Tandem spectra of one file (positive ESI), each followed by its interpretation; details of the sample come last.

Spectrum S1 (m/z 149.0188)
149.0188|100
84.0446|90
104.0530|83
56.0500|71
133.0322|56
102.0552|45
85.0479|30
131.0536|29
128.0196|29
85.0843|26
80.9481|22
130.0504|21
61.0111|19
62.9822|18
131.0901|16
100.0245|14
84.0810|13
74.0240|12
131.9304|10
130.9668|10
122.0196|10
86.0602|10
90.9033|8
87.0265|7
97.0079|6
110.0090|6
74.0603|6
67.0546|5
Small ions: 74.0240 C2H4NO2+. RT = 0.4 min

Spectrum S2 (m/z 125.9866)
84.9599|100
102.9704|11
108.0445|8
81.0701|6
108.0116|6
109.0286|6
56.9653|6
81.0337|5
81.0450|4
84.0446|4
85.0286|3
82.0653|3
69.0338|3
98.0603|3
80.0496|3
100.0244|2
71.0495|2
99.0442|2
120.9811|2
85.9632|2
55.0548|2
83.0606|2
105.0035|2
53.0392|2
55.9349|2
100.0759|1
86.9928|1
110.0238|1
Reads as calcium adduct ion (CaC3H4NO2+). Estimated probability 0.65. RT = 0.4 min

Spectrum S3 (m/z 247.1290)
72.0811|100 C4H10N+ valine immonium
118.0865|81 C5H12NO2+ from *NC(C(=O)O)C(C)C
84.0446|37 C4H6NO+ loss of C6H13NO4
184.0974|24 C9H14NO3+ loss of CH5NO2
247.1290|22 C10H19N2O5+ (precursor)
130.0503|19 C5H8NO3+ from *C(=O)CCC(N)C(=O)O
230.1025|18 C10H16NO5+ loss of NH3
156.1022|5 C8H14NO2+ loss of C2H5NO3
119.0899|5
80.9480|4
73.0845|4
55.0548|3
124.0874|3
185.1006|2
231.1063|2
85.0480|2
229.1185|2
191.0407|2
102.0551|2
182.1008|2
183.1133|1
181.0977|1
191.0771|1
131.0538|1
Likely gamma-glutamylvaline, CC(C)C(NC(=O)CCC(N)C(=O)O)C(=O)O (C10H18N2O5, [M+H]+). Likely class: Carboxylic acids and derivatives. Estimated probability 0.70. RT = 0.5 min.
Possible structures for C10H18N2O5 [M+H]+ (probability): gamma-glutamylvaline, CC(C)C(NC(=O)CCC(N)C(=O)O)C(=O)O 0.70; 2-amino-5-[[(1S)-1-carboxybutyl]amino]-5-oxopentanoic acid, CCCC(NC(=O)CCC(N)C(=O)O)C(=O)O 0.04; something else 0.26

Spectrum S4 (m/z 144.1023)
144.1023|100 C7H14NO2+ (precursor)
85.0286|20 C4H5O2+ loss of C3H9N
100.1122|13 C6H14N+ loss of CO2
84.9599|13
99.0442|12 C5H7O2+ loss of C2H7N
98.0966|8 C6H12N+ loss of CH2O2
98.0602|8 C5H8NO+ loss of C2H6O
114.1155|6
122.0195|4
127.0394|3
71.0495|3 C4H7O+ loss of C3H7NO
69.0339|3 C4H5O+ loss of C3H9NO
60.0449|3 C2H6NO+ loss of C5H8O
126.0553|3
72.0811|2 C4H10N+ loss of C3H4O2
126.0917|2 C7H12NO+ loss of H2O
81.0338|2 C5H5O+ loss of C2H9NO
81.0702|2 C6H9+ loss of CH5NO2
128.0709|2 C6H10NO2+ loss of CH4
86.0602|2 C4H8NO+ loss of C3H6O
102.9705|2
55.0548|2 C4H7+ loss of C3H7NO2
57.0340|1 C3H5O+ loss of C4H9NO
58.0657|1 C3H8N+ loss of C4H6O2
70.0655|1 C4H8N+ loss of C3H6O2
100.0759|1 C5H10NO+ loss of C2H4O
82.0653|1 C5H8N+ loss of C2H6O2
84.0809|1 C5H10N+ loss of C2H4O2
Tentative composition C7H14NO2+. Estimated probability 0.74. RT = 0.5 min

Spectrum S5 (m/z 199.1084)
163.0867|100 C9H11N2O+ loss of 2 H2O
199.1084|98 C9H15N2O3+ (precursor)
181.0975|60 C9H13N2O2+ loss of H2O
121.0764|59 C7H9N2+ loss of C2H6O3
135.0921|41 C8H11N2+ loss of CH2O2 + H2O
100.0758|32 C5H10NO+ loss of C4H5NO2
171.0880|28
128.9512|13
140.0711|12 C7H10NO2+ loss of C2H5NO
164.0901|11
133.0764|10 C8H9N2+ loss of CH6O3
109.0763|9 C6H9N2+ loss of C3H6O3
137.0715|9 C7H9N2O+ loss of C2H6O2
145.0765|9 C9H9N2+ loss of 3 H2O
151.0868|8 C8H11N2O+ loss of CH4O2
182.1009|7
125.0237|7 C6H5O3+ loss of C3H10N2
85.0285|7 C4H5O2+ loss of C5H10N2O
122.0796|5
158.9617|5
157.0975|5 C7H13N2O2+ loss of C2H2O
156.0645|5
125.0712|5 C6H9N2O+ loss of C3H6O2
61.0289|5 C2H5O2+ loss of C7H10N2O
153.1027|4 C8H13N2O+ loss of CH2O2
125.0030|4
80.9481|4
106.9921|4
C9H15N2O3+; most likely C9H14N2O3 as [M+H]+. No structure assigned. Estimated probability 0.86. RT = 0.5 min.
Possible structures for C9H14N2O3 [M+H]+ (probability): 2-Methyl-3-(2',3',4'-trihydroxybutyl)pyrazine, Cc1nccnc1CC(O)C(O)CO 0.25; 4-(6-methylpyrazin-2-yl)butane-1,2,3-triol, Cc1cncc(CC(O)C(O)CO)n1 0.17; something else 0.58

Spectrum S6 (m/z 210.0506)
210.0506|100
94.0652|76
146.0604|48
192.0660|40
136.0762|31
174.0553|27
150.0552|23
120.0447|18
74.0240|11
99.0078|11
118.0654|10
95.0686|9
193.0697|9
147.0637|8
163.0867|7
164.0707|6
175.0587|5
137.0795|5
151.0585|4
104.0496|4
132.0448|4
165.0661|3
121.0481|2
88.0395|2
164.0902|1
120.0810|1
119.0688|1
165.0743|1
Small ions: 99.0078 C4H3O3+, 74.0240 C2H4NO2+. RT = 0.5 min

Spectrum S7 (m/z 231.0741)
214.0479|100 C10H9NNaO3+ loss of NH3
96.0057|86 C2H3NNaO2+ loss of C8H9NO
231.0741|55 C10H12N2NaO3+ (precursor)
158.0579|27 C8H9NNaO+ loss of C2H3NO2
215.0508|13
168.0293|11
126.0917|10 C7H12NO+ loss of C3NNaO2
186.1129|9
139.0031|9
164.9206|7
102.0552|7 C4H8NO2+ loss of C6H4NNaO
84.0809|6 C5H10N+ loss of C5H2NNaO3
170.0578|5 C9H9NNaO+ loss of CH3NO2
86.0966|4
188.0921|4
159.0607|4
187.1853|3
85.0285|3
97.0093|3
189.8207|3
91.8896|3
118.0866|3
156.0800|3
185.0966|3
117.0623|3
84.0447|2
202.0110|2
77.9013|2
Likely Kynurenine, Nc1ccccc1C(=O)CC(N)C(=O)O (C10H12N2O3, [M+Na]+). Likely class: Organooxygen compounds. Estimated probability 0.83. RT = 0.5 min.
Possible structures for C10H12N2O3 [M+Na]+ (probability): Kynurenine, Nc1ccccc1C(=O)CC(N)C(=O)O 0.83; something else 0.17

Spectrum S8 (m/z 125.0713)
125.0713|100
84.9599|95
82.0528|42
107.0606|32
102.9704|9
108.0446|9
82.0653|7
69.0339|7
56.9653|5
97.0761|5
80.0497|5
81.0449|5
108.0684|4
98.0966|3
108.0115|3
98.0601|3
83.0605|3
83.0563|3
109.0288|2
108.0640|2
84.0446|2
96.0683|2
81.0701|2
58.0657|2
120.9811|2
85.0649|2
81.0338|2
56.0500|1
C6H9N2O+; most likely C6H8N2O as [M+H]+. No structure assigned. RT = 0.5 min

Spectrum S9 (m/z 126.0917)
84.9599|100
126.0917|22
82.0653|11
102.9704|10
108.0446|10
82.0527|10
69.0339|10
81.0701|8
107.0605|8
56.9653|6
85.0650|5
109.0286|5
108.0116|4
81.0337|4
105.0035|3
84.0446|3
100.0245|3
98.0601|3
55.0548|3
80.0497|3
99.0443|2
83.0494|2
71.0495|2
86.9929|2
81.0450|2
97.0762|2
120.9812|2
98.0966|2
Composition C7H12NO+; not identified further. This scan alone may not settle the call. Much of the strong signal is not assigned to this ion. RT = 0.6 min

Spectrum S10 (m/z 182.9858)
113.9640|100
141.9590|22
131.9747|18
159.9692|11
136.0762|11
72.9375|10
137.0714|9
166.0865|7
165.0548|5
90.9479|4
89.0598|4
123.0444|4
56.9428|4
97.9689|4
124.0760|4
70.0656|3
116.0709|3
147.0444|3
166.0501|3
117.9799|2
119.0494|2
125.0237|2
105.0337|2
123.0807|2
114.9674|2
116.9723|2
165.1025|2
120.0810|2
Reads as inorganic or metal-containing ion. Estimated probability 0.80. RT = 0.6 min

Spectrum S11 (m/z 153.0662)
153.0661|100 C7H9N2O2+ (precursor)
59.0497|37 C3H7O+ loss of C4H2N2O
95.0129|19 C5H3O2+ loss of C2H6N2
113.9640|17
130.9824|11
130.0172|8
110.0604|7 C6H8NO+ loss of HNCO
126.0554|6 C6H8NO2+ loss of HCN
72.9375|5
124.0397|5 C6H6NO2+ loss of CH3N
102.0221|4
96.0445|4 C5H6NO+ loss of C2H3NO
136.0761|4
96.0162|3
117.0912|3
111.0807|3
136.0397|3 C7H6NO2+ loss of NH3
149.9619|2
60.0530|2
131.9514|2
95.0492|2 C6H7O+ loss of CH2N2O
81.0700|2 C6H9+ loss of CN2O2
131.9748|2
125.0430|2
83.9301|2
91.8882|2
112.0067|2
116.9667|2
Tentative composition C7H9N2O2+. Estimated probability 0.89. RT = 0.6 min.
Possible structures for C7H8N2O2 [M+H]+ (probability): N1-Methyl-2-pyridone-5-carboxamide, Cn1cc(C(N)=O)ccc1=O 0.16; something else 0.84

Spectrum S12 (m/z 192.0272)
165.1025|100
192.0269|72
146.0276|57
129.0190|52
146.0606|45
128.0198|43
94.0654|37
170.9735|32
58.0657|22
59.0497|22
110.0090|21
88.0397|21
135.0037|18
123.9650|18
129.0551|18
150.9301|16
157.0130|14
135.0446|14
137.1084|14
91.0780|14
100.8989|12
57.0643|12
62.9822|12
Tentative composition C7H7NNaO4+. Another ion of the same compound would help confirm this. RT = 0.6 min

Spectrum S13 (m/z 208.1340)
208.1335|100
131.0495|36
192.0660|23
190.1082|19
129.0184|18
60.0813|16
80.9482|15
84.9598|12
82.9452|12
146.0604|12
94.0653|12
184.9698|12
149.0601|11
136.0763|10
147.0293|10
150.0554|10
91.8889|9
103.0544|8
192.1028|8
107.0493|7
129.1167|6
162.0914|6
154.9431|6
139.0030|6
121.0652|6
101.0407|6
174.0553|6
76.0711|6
Tentative composition C12H18NO2+. RT = 0.7 min

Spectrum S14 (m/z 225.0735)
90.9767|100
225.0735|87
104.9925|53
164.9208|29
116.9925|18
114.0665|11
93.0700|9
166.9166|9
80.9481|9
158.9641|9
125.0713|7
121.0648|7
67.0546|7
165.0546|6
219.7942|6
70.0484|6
Composition C9H14NaO5+; not identified further. Another ion of the same compound would help confirm this. Much of the strong signal is not assigned to this ion. RT = 0.7 min

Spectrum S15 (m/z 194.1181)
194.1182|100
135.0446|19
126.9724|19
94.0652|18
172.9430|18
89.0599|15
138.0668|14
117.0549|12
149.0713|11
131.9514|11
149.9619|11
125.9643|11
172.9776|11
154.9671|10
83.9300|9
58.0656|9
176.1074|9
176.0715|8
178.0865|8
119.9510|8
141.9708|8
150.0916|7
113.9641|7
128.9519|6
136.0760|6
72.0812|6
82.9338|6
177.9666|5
Tentative composition C11H16NO2+. This scan alone may not settle the call. RT = 0.7 min

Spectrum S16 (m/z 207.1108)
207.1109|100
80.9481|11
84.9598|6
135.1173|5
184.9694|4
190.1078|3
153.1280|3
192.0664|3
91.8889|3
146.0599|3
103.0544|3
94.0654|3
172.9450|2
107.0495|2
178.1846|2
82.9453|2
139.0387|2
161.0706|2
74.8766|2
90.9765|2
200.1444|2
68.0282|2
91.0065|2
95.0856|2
Reads as inorganic or metal-containing ion. This scan alone may not settle the call. Estimated probability 0.78. RT = 0.7 min

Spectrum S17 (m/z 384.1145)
252.0730|100 C9H10N5O4+ loss of C5H8O4
162.0778|13 C7H8N5+
384.1159|13 C14H18N5O8+ (precursor)
136.0624|12 C5H6N5+
203.0530|11
234.0625|9 C9H8N5O3+ loss of C5H10O5
147.0447|9 C9H7O2+
164.9209|9
192.0524|8 C7H6N5O2+ loss of C7H12O6
231.9457|7
361.2217|7
124.8902|6
97.0025|6 C3HN2O2+
83.9864|6
87.9153|5
82.9938|5
[M+H]+ of C14H17N5O8; best candidate, uncertain: S-N6-succinyladenosine, O=C(O)CC(Nc1ncnc2c1ncn2C1OC(CO)C(O)C1O)C(=O)O. Estimated probability 0.62. RT = 0.7 min.
Possible structures for C14H17N5O8 [M+H]+ (probability): S-N6-succinyladenosine, O=C(O)CC(Nc1ncnc2c1ncn2C1OC(CO)C(O)C1O)C(=O)O 0.62; something else 0.38

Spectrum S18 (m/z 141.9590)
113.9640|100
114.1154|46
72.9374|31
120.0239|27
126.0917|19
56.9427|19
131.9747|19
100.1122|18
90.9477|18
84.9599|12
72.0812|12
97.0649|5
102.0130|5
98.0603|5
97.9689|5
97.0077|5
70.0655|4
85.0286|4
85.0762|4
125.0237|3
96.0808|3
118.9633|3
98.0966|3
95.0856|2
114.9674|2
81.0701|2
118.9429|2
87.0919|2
Reads as inorganic or metal-containing ion. Estimated probability 0.80. RT = 0.7 min

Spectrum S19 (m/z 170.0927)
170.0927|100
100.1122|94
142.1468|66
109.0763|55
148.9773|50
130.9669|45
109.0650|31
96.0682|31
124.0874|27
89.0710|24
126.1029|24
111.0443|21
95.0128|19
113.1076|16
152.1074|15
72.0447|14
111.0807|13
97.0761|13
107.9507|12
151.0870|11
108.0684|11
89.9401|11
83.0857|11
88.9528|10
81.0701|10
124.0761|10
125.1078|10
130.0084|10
C7H12N3O2+; most likely C7H11N3O2 as [M+H]+. No structure assigned. RT = 0.7 min

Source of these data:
Sample origin: Homo sapiens
Instrument: Q Exactive
Study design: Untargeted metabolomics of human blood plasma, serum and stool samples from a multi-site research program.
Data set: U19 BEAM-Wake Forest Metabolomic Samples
Tags: Serum, Plasma, Fecal
